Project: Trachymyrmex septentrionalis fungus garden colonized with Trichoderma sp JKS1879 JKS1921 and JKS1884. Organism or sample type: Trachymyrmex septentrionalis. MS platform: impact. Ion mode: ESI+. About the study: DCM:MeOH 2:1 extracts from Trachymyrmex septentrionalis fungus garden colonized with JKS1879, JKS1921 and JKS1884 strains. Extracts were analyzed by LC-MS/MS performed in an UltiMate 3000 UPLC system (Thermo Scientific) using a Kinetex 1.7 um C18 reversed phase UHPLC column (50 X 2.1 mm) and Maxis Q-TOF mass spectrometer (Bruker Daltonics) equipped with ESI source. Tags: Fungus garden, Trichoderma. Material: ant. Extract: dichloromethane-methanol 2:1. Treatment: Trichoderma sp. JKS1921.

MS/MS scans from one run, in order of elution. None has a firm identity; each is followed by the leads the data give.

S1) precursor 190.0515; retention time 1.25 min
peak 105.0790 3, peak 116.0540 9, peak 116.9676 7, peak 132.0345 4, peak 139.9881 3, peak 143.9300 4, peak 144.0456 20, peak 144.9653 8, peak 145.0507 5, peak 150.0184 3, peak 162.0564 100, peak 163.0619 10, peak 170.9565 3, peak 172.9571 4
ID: Best ion formula, uncertain: C7H12NO3S+. A better scan would help confirm this.

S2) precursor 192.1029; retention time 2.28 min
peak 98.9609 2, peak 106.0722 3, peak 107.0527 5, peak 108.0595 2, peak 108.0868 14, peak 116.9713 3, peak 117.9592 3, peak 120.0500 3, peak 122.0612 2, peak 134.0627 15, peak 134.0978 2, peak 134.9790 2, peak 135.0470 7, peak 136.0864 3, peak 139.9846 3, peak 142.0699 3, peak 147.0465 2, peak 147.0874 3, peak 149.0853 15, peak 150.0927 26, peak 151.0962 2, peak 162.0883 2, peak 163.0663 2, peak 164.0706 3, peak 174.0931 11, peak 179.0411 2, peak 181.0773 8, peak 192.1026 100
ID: The ion is C11H14NO2+.

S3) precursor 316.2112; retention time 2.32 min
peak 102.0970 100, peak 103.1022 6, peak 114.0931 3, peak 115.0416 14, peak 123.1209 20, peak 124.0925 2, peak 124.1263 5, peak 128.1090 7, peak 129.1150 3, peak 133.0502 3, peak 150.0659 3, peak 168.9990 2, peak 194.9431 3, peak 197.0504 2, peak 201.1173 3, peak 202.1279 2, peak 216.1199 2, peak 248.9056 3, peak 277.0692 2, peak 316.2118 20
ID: Best ion formula, uncertain: C16H30NO5+. A better scan would help confirm this. Some main peaks are unassigned, so the spectrum may be mixed.

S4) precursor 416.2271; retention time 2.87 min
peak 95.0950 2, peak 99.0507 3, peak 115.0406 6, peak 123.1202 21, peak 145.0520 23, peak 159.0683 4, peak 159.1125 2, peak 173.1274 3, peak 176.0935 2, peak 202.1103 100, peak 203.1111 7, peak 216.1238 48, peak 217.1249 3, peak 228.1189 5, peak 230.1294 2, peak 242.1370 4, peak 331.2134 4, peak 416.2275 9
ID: The ion is C20H34NO8+. A better scan would help confirm this. Some main peaks are unassigned, so the spectrum may be mixed.

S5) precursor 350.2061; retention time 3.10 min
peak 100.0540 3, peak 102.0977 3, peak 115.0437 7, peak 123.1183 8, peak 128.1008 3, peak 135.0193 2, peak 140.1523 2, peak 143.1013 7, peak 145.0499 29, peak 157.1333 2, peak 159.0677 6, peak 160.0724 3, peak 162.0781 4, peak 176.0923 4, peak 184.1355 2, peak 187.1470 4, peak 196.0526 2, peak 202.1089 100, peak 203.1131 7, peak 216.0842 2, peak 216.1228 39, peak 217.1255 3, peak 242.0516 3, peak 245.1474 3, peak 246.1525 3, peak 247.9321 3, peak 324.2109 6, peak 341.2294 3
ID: C18H28N3O4+; most likely C18H27N3O4 as [M+H]+. No structure assigned. A better scan would help confirm this.
Annotated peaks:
- 216.1228 C10H18NO4+ (loss of C8H10N2)
- 202.1089 C9H16NO4+ (loss of C9H12N2)
- 145.0499 C6H9O4+
- 123.1183 C9H15+

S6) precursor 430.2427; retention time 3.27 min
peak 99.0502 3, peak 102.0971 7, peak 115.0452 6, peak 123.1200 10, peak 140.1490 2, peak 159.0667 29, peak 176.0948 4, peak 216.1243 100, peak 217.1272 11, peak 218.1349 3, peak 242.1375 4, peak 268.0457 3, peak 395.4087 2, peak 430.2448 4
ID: [M+H]+ of C21H35NO8; best candidate, uncertain: COC(=O)CCC(=O)OCCN1C(C)(C)CC(OC(=O)CCC(=O)OC)CC1(C)C. A better scan would help confirm this.
Ranked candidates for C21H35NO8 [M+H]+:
- COC(=O)CCC(=O)OCCN1C(C)(C)CC(OC(=O)CCC(=O)OC)CC1(C)C (0.62)
- something else (0.38)
Annotated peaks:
- 430.2448 precursor
- 216.1243 C10H18NO4+
- 159.0667 C7H11O4+

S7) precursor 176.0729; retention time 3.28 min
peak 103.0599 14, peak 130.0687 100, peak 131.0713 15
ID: Losses from the precursor: CH2O2 to 130.0687. Ranked ion formulas (unconfirmed): C7H14NO2S+ 0.73. Top candidate: [M+H]+ of C7H13NO2S.

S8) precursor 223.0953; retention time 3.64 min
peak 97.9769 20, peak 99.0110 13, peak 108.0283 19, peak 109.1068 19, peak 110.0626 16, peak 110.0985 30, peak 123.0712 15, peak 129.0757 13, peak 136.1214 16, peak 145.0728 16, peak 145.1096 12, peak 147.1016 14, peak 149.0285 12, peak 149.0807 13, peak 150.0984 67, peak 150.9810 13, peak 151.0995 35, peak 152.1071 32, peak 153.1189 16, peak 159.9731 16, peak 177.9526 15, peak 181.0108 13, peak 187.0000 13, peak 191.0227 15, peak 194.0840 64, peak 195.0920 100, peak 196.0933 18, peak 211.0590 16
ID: Best ion formula, uncertain: C12H15O4+. This spectrum alone may not be enough to confirm it. Some main peaks are unassigned, so the spectrum may be mixed.

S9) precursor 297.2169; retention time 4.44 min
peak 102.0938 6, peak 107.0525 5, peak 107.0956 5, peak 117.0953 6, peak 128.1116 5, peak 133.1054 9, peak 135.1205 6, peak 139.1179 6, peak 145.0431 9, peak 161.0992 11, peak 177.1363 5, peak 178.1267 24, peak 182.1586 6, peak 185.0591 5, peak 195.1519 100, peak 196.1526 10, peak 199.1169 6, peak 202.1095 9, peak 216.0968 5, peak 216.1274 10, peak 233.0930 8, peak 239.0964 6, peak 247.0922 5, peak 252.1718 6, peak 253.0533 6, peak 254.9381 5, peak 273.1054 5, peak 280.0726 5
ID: Best ion formula, uncertain: C16H29N2O3+. Some main peaks are unassigned, so the spectrum may be mixed.

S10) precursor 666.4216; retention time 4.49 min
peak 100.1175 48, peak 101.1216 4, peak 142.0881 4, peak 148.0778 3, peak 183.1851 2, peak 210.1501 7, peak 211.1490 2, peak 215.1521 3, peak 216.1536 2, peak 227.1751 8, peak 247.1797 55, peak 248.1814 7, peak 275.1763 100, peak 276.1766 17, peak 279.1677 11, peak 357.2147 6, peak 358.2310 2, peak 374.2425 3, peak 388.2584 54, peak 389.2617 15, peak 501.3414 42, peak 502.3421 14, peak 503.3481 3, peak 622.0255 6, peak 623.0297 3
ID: C37H56N5O6+; most likely C37H55N5O6 as [M+H]+. No structure assigned. Class: Carboxylic acids and derivatives.
Annotated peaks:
- 501.3414 C34H45O3+ (loss of C3H11N5O3)
- 388.2584 C17H34N5O5+
- 357.2147 C16H29N4O5+
- 279.1677 C10H23N4O5+
- 276.1766 C20H22N+
- 275.1763 C16H23N2O2+
- 210.1501 C12H20NO2+
- 142.0881 C7H12NO2+

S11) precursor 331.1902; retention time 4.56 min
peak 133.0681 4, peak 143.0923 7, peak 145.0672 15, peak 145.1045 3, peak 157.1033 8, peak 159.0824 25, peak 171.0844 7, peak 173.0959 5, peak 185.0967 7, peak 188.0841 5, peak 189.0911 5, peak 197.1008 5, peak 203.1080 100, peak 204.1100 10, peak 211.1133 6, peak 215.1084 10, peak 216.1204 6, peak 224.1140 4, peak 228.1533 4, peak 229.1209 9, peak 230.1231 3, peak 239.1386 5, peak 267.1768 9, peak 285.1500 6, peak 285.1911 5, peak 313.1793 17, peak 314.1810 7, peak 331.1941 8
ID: [M+H]+ of C20H26O4; probably 15-Hydroxy-7-oxodehydroabietic acid, CC(C)(O)c1ccc2c(c1)C(=O)CC1C(C)(C(=O)O)CCCC21C or a near isomer. Class: Prenol lipids.
Ranked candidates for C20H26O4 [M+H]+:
- 15-Hydroxy-7-oxodehydroabietic acid, CC(C)(O)c1ccc2c(c1)C(=O)CC1C(C)(C(=O)O)CCCC21C (0.31)
- something else (0.69)
Annotated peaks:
- 331.1941 precursor
- 313.1793 C20H25O3+ (loss of H2O)
- 285.1500 C18H21O3+ (loss of C2H6O)
- 267.1768 C19H23O+ (loss of CH2O2 + H2O)
- 215.1084 C14H15O2+ (loss of C6H12O2)
- 211.1133 C15H15O+ (loss of C5H12O3)
- 203.1080 C13H15O2+ (loss of C7H12O2)
- 189.0911 C12H13O2+ (loss of C8H14O2)
- 185.0967 C13H13O+ (loss of C7H14O3)
- 173.0959 C12H13O+ (loss of C8H14O3)
- 159.0824 C11H11O+ (loss of C9H16O3)
- 157.1033 C12H13+ (loss of C8H14O4)

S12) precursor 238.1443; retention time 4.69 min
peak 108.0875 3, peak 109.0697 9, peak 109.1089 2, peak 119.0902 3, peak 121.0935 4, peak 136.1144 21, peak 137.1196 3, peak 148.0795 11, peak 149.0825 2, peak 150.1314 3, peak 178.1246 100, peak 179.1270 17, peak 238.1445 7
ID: C13H20NO3+; most likely C13H19NO3 as [M+H]+. No structure assigned. A better scan would help confirm this.
Annotated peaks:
- 238.1445 precursor
- 178.1246 C11H16NO+ (loss of C2H4O2)

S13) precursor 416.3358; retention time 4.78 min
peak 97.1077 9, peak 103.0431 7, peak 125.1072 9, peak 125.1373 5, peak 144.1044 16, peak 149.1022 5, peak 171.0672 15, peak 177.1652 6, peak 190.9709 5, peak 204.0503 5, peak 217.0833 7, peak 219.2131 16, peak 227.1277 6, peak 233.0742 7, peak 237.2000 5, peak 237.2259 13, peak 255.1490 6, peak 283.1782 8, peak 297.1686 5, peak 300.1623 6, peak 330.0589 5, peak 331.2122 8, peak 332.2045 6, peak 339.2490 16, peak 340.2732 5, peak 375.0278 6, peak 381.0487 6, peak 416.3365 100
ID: The ion is C23H46NO5+. A better scan would help confirm this.

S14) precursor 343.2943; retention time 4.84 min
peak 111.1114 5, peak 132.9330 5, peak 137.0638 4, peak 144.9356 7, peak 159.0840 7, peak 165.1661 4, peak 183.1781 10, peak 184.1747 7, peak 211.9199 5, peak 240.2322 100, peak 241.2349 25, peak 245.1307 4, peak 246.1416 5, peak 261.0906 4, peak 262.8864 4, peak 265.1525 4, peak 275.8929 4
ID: The ion is C19H39N2O3+. Class: Carboxylic acids and derivatives. A better scan would help confirm this.
Annotated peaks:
- 240.2322 C15H30NO+ (loss of C4H9NO2)

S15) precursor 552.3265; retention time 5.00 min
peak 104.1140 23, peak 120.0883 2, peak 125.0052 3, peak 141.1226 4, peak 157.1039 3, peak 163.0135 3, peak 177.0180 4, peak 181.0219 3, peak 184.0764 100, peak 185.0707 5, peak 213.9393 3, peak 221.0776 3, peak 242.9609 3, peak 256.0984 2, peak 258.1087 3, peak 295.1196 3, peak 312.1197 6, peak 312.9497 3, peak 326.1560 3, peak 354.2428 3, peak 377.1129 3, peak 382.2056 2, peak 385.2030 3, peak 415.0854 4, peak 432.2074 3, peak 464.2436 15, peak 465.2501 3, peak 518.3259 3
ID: A weak lead: LPC 18:2;O2, C26H50NO9P, [M+H]+. A better scan would help confirm this.
Annotated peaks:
- 464.2436 C21H39NO8P+ (loss of C5H12O)
- 184.0764 C12H10NO+
